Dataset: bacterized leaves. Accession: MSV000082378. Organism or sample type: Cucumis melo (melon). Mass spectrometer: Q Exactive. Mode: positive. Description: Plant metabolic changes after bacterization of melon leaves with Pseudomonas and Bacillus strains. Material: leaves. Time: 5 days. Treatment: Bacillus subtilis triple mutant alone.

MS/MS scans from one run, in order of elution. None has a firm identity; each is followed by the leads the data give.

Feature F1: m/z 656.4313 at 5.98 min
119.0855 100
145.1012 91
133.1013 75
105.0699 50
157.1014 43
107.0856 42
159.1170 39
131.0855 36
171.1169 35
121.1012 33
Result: Small ions: 171.1169 C13H15+, 159.1170 C12H15+, 157.1014 C12H13+, 145.1012 C11H13+, 133.1013 C10H13+, 131.0855 C10H11+, 121.1012 C9H13+, 119.0855 C9H11+, 107.0856 C8H11+, 105.0699 C8H9+. Tentative formulas, best first: C42H58NO5+ (100% of fragment height). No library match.

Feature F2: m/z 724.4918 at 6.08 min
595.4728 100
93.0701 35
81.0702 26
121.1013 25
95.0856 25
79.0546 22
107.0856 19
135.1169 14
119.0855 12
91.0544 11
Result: Best ion formula, uncertain: C38H72NNaO8P+. This ion alone may not settle the call.
Assigned peaks: 79.0546 = C6H7+; 81.0702 = C6H9+; 91.0544 = C7H7+; 93.0701 = C7H9+; 95.0856 = C7H11+; 107.0856 = C8H11+; 119.0855 = C9H11+; 121.1013 = C9H13+; 135.1169 = C10H15+

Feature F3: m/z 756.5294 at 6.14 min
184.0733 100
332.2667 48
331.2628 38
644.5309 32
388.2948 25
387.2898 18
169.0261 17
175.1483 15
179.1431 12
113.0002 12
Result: No confident formula. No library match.
